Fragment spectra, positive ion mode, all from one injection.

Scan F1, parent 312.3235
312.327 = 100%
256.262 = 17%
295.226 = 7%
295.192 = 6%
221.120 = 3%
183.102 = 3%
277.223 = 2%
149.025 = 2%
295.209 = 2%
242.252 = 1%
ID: Tentative composition C20H42NO+. This scan alone may not settle the call. tR 3.7 min.

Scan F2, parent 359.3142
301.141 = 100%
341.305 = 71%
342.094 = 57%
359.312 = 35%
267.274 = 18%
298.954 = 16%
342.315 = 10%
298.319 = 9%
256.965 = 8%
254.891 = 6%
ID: Composition C21H43O4+; not identified further. tR 3.7 min.

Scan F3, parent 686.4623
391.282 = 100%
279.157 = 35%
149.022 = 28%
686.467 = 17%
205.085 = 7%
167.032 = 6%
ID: Tentative composition C40H64NO8+. This ion alone may not settle the call. Estimated probability 0.69. tR 3.8 min.
Peak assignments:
m/z 205.085 C12H13O3+
m/z 279.157 C16H23O4+
m/z 391.282 C24H39O4+
m/z 686.467 C40H64NO8+ (precursor)

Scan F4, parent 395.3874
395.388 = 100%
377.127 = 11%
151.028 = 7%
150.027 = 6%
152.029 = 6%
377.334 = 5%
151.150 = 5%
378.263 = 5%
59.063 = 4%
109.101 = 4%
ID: Tentative composition C26H51O2+. This scan alone may not settle the call. tR 3.8 min.

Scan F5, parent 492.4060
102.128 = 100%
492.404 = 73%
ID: Tentative composition C30H54NO4+. Estimated probability 0.81. tR 3.9 min.

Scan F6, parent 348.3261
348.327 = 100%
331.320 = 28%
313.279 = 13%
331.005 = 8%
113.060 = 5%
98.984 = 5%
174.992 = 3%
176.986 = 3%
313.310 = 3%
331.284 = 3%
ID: Tentative composition C23H42NO+. tR 3.9 min.

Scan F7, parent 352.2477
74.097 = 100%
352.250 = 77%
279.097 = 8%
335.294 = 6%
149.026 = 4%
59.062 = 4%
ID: Composition C20H34NO4+; not identified further. This scan alone may not settle the call. Estimated probability 0.95. tR 3.9 min.
Peak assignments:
m/z 74.097 C4H12N+
m/z 352.250 C20H34NO4+ (precursor)

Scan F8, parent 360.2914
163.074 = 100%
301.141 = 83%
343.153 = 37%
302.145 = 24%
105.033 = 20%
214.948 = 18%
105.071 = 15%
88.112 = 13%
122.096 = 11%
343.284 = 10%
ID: Tentative composition C23H38NO2+. This scan alone may not settle the call. tR 3.9 min.

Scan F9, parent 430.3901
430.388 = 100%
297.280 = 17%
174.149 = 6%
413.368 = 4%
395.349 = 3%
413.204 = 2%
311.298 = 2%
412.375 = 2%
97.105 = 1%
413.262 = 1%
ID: Likely formula C25H51NO4 ([M+H]+, ion C25H52NO4+). This scan alone may not settle the call. Estimated probability 0.81. tR 4.0 min.
Possible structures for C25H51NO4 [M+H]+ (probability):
CCCCCCCCCCCCCCCC(=O)OC(C)CN(CC(C)O)CC(C)O (in silico): 14%
none of these: 86%
Peak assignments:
m/z 174.149 C9H20NO2+
m/z 297.280 C19H37O2+
m/z 395.349 C25H47O3+ loss of H2O + NH3
m/z 412.375 C25H50NO3+ loss of H2O
m/z 430.388 C25H52NO4+ (precursor)

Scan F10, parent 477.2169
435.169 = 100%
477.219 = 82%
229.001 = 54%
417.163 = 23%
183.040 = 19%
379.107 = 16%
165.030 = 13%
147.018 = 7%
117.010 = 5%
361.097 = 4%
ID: Tentative composition C22H39O7P2+. Class: Benzene and substituted derivatives. Estimated probability 0.74. tR 4.0 min.
Peak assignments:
m/z 165.030 C5H10O4P+
m/z 229.001 C5H11O6P2+
m/z 361.097 C15H23O6P2+
m/z 379.107 C15H25O7P2+ loss of C7H14
m/z 435.169 C19H33O7P2+ loss of C3H6
m/z 477.219 C22H39O7P2+ (precursor)

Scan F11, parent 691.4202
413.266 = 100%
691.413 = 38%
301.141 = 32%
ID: Tentative composition C40H60NaO8+. This scan alone may not settle the call. Estimated probability 0.89. tR 4.0 min.

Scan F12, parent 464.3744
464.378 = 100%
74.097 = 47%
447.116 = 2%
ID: Formula candidates: C28H50NO4+ (49% of fragment height). By mass alone: 74.097 C4H12N+. tR 4.0 min.

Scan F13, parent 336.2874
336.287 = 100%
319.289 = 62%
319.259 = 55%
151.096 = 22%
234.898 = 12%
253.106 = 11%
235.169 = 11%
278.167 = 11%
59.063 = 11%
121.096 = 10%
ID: Tentative composition C21H38NO2+. This scan alone may not settle the call. tR 4.0 min.

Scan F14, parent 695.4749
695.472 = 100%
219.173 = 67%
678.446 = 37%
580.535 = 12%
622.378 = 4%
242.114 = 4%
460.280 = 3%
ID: Tentative composition C40H63N4O6+. Estimated probability 0.67. tR 4.1 min.
Peak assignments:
m/z 219.173 C15H23O+
m/z 460.280 C25H38N3O5+
m/z 678.446 C40H60N3O6+ loss of NH3
m/z 695.472 C40H63N4O6+ (precursor)

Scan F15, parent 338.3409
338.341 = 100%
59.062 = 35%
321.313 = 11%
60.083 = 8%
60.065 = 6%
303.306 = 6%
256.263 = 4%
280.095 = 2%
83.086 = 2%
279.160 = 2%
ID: Composition C22H44NO+; not identified further. tR 4.1 min.

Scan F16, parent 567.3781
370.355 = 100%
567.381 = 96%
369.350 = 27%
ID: Likely formula C29H56N2O5S ([M+Na]+, ion C29H56N2NaO5S+). Class: Fatty Acyls. This ion alone may not settle the call. Estimated probability 0.85. tR 4.2 min.

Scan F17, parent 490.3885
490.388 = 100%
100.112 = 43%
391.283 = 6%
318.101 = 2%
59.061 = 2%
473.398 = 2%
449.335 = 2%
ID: Formula candidates: C30H52NO4+ (44% of fragment height). By mass alone: 100.112 C6H14N+. tR 4.2 min.

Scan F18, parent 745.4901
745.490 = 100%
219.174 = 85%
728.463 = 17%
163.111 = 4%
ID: Tentatively CC(C)(C)c1cc(Cn2c(=O)n(Cc3cc(C(C)(C)C)c(O)c(C(C)(C)C)c3)c(=O)n(Cc3cc(C(C)(C)C)c(O)c(C(C)(C)C)c3)c2=O)ccc1O (C44H61N3O6, [M+NH4]+). Estimated probability 0.67. tR 4.2 min.
Possible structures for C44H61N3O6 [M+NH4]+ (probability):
CC(C)(C)c1cc(Cn2c(=O)n(Cc3cc(C(C)(C)C)c(O)c(C(C)(C)C)c3)c(=O)n(Cc3cc(C(C)(C)C)c(O)c(C(C)(C)C)c3)c2=O)ccc1O: 67%
none of these: 33%
Peak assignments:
m/z 163.111 C11H15O+
m/z 219.174 C15H23O+
m/z 728.463 C44H62N3O6+ loss of NH3
m/z 745.490 C44H65N4O6+ (precursor)

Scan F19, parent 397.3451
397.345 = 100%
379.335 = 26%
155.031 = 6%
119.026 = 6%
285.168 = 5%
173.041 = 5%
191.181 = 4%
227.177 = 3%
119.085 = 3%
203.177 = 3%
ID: Composition C28H45O+; not identified further. This scan alone may not settle the call. Estimated probability 0.97. tR 4.3 min.
Possible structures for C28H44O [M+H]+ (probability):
ergosta-5,7,24(28)-trien-3beta-ol, C=C(CCC(C)C1CCC2C3=CC=C4CC(O)CCC4(C)C3CCC21C)C(C)C: 14%
C=C1CCC(C)(O)CC1=CC=C1CCCC2(C)C1CCC2C(C)C=CCC(C)C: 10%
31-Nordehydrolanosterol, CC(C)=CCCC(C)C1CCC2C3=CCC4C(C)C(O)CCC4(C)C3=CCC21C: 3%
none of these: 73%
Peak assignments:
m/z 119.085 C9H11+
m/z 227.177 C17H23+
m/z 379.335 C28H43+ loss of H2O
m/z 397.345 C28H45O+ (precursor)

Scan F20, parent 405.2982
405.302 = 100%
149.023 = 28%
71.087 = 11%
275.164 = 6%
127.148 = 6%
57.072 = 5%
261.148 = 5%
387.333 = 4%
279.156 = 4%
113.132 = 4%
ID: By mass alone: 127.148 C9H19+, 113.132 C8H17+. tR 4.3 min.

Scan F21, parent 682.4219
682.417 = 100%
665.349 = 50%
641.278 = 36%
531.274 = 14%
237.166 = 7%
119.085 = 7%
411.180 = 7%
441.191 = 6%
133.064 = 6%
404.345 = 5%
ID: By mass alone: 119.085 C9H11+. tR 4.4 min.

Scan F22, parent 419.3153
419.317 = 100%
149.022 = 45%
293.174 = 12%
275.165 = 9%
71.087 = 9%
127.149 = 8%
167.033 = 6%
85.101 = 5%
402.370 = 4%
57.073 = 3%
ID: Likely formula C26H42O4 ([M+H]+, ion C26H43O4+). Class: Benzene and substituted derivatives. This scan alone may not settle the call. Estimated probability 0.76. tR 4.4 min.
Possible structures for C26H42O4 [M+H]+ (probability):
Diisononyl phthalate, CC(C)CCCCCCOC(=O)c1ccccc1C(=O)OCCCCCCC(C)C: 12%
2-(15-methylheptadecoxycarbonyl)benzoic acid, CCC(C)CCCCCCCCCCCCCCOC(=O)c1ccccc1C(=O)O: 11%
2-(16-methylheptadecoxycarbonyl)benzoic acid, CC(C)CCCCCCCCCCCCCCCOC(=O)c1ccccc1C(=O)O: 8%
bis(4,5-dimethylheptyl) benzene-1,2-dicarboxylate, CCC(C)C(C)CCCOC(=O)c1ccccc1C(=O)OCCCC(C)C(C)CC: 6%
CCCCCCCCCCCCOC(=O)c1ccccc1C(=O)OC(C)C(C)(C)C: 4%
none of these: 59%
Peak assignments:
m/z 85.101 C6H13+
m/z 127.149 C9H19+
m/z 149.022 C8H5O3+
m/z 167.033 C8H7O4+
m/z 275.165 C17H23O3+
m/z 293.174 C17H25O4+
m/z 419.317 C26H43O4+ (precursor)

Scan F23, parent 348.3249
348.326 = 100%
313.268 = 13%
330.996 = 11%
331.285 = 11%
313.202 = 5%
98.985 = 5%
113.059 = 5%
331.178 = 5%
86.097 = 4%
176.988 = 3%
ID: Tentative composition C23H42NO+. This scan alone may not settle the call. tR 4.4 min.

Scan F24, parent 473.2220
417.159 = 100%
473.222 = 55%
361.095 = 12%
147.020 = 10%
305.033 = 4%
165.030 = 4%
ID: Formula candidates: C23H39O6P2+ (96% of fragment height). Precursor loses C4H8 to 417.159. tR 4.5 min.

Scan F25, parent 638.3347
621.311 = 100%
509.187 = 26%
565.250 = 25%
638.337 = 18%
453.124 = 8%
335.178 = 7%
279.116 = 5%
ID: Tentative composition C33H54NO7P2+. Estimated probability 0.59. tR 4.6 min.
Possible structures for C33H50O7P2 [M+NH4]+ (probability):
CC(C)(C)c1ccc(OP2OCC3(CO2)COP(=O)(Oc2ccc(C(C)(C)C)cc2C(C)(C)C)OC3)c(C(C)(C)C)c1: 39%
none of these: 61%
Peak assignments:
m/z 453.124 C21H27O7P2+
m/z 509.187 C25H35O7P2+
m/z 621.311 C33H51O7P2+ loss of NH3
m/z 638.337 C33H54NO7P2+ (precursor)

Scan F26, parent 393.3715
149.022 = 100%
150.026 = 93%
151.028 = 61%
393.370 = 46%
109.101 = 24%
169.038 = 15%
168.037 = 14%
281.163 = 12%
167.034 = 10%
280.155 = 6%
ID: Composition C26H49O2+; not identified further. This ion alone may not settle the call. Some main peaks are unassigned, so the spectrum may be mixed. tR 4.6 min.

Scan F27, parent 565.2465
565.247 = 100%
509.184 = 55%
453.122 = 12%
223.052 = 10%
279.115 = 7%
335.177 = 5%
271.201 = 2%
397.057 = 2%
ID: Tentative composition C29H43O7P2+. Estimated probability 0.58. tR 4.7 min.
Peak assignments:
m/z 397.057 C17H19O7P2+
m/z 453.122 C21H27O7P2+
m/z 509.184 C25H35O7P2+ loss of C4H8
m/z 565.247 C29H43O7P2+ (precursor)

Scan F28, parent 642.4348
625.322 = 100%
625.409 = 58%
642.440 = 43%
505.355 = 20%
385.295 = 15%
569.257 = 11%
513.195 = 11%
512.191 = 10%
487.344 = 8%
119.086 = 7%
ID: Precursor loses NH3 to 625.409. By mass alone: 119.086 C9H11+. tR 4.7 min.

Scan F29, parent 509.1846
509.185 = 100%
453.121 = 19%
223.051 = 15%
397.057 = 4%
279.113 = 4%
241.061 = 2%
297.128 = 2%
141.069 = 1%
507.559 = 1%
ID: Likely metal adduct ion. Estimated probability 0.66. tR 4.7 min.

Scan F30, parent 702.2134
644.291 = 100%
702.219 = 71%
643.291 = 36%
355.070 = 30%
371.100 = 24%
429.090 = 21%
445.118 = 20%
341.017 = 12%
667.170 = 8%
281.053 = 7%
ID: Likely siloxane background ion. This scan alone may not settle the call. Estimated probability 0.93. tR 4.7 min.

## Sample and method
Species: Mus musculus
Strain: C57BL/6
Material: sciatic nerve
Time: 24 weeks of age
Treatment: control diet
Study: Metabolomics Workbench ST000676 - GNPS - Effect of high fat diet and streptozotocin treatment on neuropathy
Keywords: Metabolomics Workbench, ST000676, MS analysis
